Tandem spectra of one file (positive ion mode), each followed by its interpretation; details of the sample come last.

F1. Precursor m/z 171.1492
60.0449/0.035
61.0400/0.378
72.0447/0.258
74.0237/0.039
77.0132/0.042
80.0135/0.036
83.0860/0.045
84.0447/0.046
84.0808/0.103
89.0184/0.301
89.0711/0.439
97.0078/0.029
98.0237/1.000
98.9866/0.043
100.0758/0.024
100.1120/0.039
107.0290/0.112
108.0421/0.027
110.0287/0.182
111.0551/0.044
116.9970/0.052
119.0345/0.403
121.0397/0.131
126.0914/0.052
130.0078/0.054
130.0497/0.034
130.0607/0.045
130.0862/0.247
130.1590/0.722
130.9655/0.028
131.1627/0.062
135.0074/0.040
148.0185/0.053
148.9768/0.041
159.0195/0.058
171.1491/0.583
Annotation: Tentative composition C9H19N2O+. The call may need more than this one scan. Some main peaks are unassigned, so the spectrum may be mixed. Retention 2.2 min.

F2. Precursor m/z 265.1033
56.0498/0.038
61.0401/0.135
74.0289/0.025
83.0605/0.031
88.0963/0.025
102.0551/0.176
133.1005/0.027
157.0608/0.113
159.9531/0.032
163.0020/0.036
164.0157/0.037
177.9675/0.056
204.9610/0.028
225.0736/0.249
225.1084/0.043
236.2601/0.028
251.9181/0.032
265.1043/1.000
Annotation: By mass alone: 157.0608 C6H9N2O3+, 133.1005 C10H13+, 102.0551 C4H8NO2+, 83.0605 C4H7N2+, 56.0498 C3H6N+. No confident formula. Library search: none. Retention 1.9 min.

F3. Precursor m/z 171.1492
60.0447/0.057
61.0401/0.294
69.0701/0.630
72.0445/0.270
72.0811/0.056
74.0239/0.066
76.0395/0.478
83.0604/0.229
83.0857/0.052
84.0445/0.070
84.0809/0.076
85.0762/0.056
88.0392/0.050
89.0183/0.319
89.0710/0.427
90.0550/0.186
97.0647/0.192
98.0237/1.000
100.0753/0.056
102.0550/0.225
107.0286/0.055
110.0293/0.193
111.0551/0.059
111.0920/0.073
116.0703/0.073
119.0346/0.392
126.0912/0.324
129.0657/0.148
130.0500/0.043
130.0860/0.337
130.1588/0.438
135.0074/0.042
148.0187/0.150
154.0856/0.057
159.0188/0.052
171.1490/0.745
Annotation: Tentative composition C9H19N2O+. A better scan would help confirm this. Some main peaks are unassigned, so the spectrum may be mixed. Retention 1.6 min.

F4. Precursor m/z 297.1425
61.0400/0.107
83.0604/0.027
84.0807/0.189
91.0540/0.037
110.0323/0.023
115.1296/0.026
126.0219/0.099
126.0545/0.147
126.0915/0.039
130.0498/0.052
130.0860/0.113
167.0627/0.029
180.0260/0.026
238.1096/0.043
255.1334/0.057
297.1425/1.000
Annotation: Likely formula C14H20N2O5 ([M+H]+, ion C14H21N2O5+). Class: Carboxylic acids and derivatives. A better scan would help confirm this. Retention 2.3 min.
Possible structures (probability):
5% CC(=O)NC(CCCCn1ccc(=O)c(O)c1C)C(=O)O as [M+H]+ (in silico)
5% CC(=O)NC(CCCC[n+]1cc(O)cc(CO)c1)C(=O)O as [M]+
4% CC(=O)NC(CCCCn1cc(O)c(=O)cc1C)C(=O)O as [M+H]+ (in silico)
86% not listed
Peak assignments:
83.0604 = C4H7N2+
84.0807 = C5H10N+
91.0540 = C7H7+
126.0545 = C6H8NO2+ loss of C8H13NO3
126.0915 = C7H12NO+ loss of C7H9NO4
130.0498 = C5H8NO3+ loss of C9H13NO2
130.0860 = C6H12NO2+ loss of C8H9NO3
255.1334 = C12H19N2O4+ loss of C2H2O
297.1425 = C14H21N2O5+ (precursor)

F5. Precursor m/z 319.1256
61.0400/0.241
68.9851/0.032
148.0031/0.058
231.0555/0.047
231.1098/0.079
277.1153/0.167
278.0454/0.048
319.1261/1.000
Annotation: Likely formula C14H20N2O5 ([M+Na]+, ion C14H20N2NaO5+). Class: Carboxylic acids and derivatives. A better scan would help confirm this. Retention 2.2 min.
Possible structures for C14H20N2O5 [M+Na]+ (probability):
13% CC(=O)NC(CCCCn1c(C=O)ccc1CO)C(=O)O (in silico)
6% CC=CC1CC(C(=O)O)N2C(=O)CC(O)C(NC(C)=O)C12
3% CC(=O)NC(CCCC[n+]1cc([O-])ccc1CO)C(=O)O
78% not listed
Peak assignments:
231.1098 = C11H16N2NaO2+ loss of C3H4O3
277.1153 = C12H18N2NaO4+ loss of C2H2O
319.1261 = C14H20N2NaO5+ (precursor)

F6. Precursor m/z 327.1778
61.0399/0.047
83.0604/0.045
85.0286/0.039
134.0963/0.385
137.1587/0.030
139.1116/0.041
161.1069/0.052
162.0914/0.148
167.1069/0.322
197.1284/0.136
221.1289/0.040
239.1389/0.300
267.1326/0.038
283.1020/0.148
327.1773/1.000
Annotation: By mass alone: 161.1069 C10H13N2+, 139.1116 C9H15O+, 134.0963 C9H12N+, 85.0286 C4H5O2+, 83.0604 C4H7N2+. Formula candidates: C13H23N6O4+ 0.24. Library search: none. Retention 2.5 min.

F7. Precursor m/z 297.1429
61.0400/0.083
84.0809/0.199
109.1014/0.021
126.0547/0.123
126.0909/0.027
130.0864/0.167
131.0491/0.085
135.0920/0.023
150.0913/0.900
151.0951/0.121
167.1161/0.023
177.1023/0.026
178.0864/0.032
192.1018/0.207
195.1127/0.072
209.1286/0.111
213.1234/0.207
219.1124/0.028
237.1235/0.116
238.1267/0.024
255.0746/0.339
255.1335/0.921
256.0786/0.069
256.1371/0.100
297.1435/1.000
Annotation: Tentative composition C14H21N2O5+. Retention 2.1 min.
Peak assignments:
84.0809 = C5H10N+
126.0547 = C6H8NO2+ loss of C8H13NO3
130.0864 = C6H12NO2+ loss of C8H9NO3
131.0491 = C9H7O+ loss of C5H14N2O4
150.0913 = C9H12NO+ loss of C5H9NO4
192.1018 = C11H14NO2+ loss of C3H7NO3
195.1127 = C10H15N2O2+ loss of C4H6O3
209.1286 = C11H17N2O2+ loss of C3H4O3
213.1234 = C10H17N2O3+ loss of C4H4O2
237.1235 = C12H17N2O3+ loss of C2H4O2
255.1335 = C12H19N2O4+ loss of C2H2O
297.1435 = C14H21N2O5+ (precursor)

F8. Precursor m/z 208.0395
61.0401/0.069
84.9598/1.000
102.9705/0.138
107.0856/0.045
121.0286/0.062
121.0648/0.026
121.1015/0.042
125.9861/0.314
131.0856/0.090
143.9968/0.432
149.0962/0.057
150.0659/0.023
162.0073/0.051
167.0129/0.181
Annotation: Reads as calcium adduct ion (CaC7H10N3O2+). Retention 2.0 min.

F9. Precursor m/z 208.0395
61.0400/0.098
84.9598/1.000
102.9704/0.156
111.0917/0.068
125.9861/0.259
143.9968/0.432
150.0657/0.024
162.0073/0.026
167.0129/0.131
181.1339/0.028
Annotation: Reads as calcium adduct ion (CaC7H10N3O2+). Retention 1.8 min.

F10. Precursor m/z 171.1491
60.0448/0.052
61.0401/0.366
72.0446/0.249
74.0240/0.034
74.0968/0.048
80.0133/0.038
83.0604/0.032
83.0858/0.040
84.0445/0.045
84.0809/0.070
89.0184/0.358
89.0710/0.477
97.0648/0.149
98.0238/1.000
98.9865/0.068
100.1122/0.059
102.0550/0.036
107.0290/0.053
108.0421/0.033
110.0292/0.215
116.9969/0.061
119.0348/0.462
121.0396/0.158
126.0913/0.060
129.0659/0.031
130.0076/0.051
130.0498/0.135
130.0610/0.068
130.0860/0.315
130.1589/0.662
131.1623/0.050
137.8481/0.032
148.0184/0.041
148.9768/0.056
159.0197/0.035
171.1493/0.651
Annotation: Tentative composition C9H19N2O+. The call may need more than this one scan. Some main peaks are unassigned, so the spectrum may be mixed. Retention 2.0 min.

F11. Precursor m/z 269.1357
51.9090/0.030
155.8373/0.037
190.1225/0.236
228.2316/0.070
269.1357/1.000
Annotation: Composition C12H22NaO5+; not identified further. Another ion of the same compound would help confirm this. Retention 2.1 min.

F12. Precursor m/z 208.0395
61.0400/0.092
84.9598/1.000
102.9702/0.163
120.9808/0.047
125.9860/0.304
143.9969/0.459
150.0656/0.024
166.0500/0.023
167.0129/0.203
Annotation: Reads as calcium adduct ion (CaC7H10N3O2+). Retention 2.4 min.

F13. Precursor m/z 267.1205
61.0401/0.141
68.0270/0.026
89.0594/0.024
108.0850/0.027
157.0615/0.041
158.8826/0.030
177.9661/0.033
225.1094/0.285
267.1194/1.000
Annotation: Tentative composition C12H20NaO5+. Another ion of the same compound would help confirm this. Retention 1.9 min.
Peak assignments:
89.0594 = C4H9O2+ loss of C8H11NaO3
225.1094 = C10H18NaO4+ loss of C2H2O
267.1194 = C12H20NaO5+ (precursor)

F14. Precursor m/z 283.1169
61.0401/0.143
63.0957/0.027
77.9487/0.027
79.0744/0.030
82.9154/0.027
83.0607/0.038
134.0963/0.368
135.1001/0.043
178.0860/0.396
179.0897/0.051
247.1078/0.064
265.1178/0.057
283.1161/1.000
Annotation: Tentative composition C12H20NaO6+. Another ion of the same compound would help confirm this. Retention 2.0 min.

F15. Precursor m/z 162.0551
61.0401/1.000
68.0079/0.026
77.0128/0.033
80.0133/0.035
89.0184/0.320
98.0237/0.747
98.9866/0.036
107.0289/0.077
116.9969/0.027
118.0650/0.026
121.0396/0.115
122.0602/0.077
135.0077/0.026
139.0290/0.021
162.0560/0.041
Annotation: Composition C9H8NO2+; not identified further. Another ion of the same compound would help confirm this. Some main peaks are unassigned, so the spectrum may be mixed. Retention 2.0 min.

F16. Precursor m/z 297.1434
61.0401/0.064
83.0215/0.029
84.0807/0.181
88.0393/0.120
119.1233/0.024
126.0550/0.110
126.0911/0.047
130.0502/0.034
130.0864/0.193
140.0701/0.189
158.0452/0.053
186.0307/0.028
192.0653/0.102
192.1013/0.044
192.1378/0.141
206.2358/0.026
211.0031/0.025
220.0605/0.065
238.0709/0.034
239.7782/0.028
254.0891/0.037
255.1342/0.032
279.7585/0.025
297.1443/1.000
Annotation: Likely formula C14H20N2O5 ([M+H]+, ion C14H21N2O5+). Class: Carboxylic acids and derivatives. A better scan would help confirm this. Retention 1.7 min.
Possible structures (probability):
5% CC(=O)NC(CCCCn1ccc(=O)c(O)c1C)C(=O)O as [M+H]+ (in silico)
5% CC(=O)NC(CCCC[n+]1cc(O)cc(CO)c1)C(=O)O as [M]+
4% CC(=O)NC(CCCCn1cc(O)c(=O)cc1C)C(=O)O as [M+H]+ (in silico)
86% not listed
Peak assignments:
84.0807 = C5H10N+
88.0393 = C3H6NO2+
126.0550 = C6H8NO2+ loss of C8H13NO3
126.0911 = C7H12NO+ loss of C7H9NO4
130.0502 = C5H8NO3+ loss of C9H13NO2
130.0864 = C6H12NO2+ loss of C8H9NO3
140.0701 = C7H10NO2+ loss of C7H11NO3
158.0452 = C6H8NO4+ loss of C8H13NO
186.0307 = C11H6O3+•
192.0653 = C10H10NO3+ loss of C4H11NO2
192.1013 = C11H14NO2+ loss of C3H7NO3
192.1378 = C12H18NO+ loss of C2H3NO4
220.0605 = C11H10NO4+ loss of C3H11NO
238.0709 = C11H12NO5+ loss of C3H9N
254.0891 = C11H14N2O5+•
255.1342 = C12H19N2O4+ loss of C2H2O
297.1443 = C14H21N2O5+ (precursor)

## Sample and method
Sample origin: Rattus norvegicus
Acquired on: Q Exactive
Preparation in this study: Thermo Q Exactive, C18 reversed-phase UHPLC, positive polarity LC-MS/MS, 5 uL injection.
Material: urine
Method: C18 RP-UHPLC, Q Exactive, positive mode
Keywords: Urine, Plasma, metabolomics
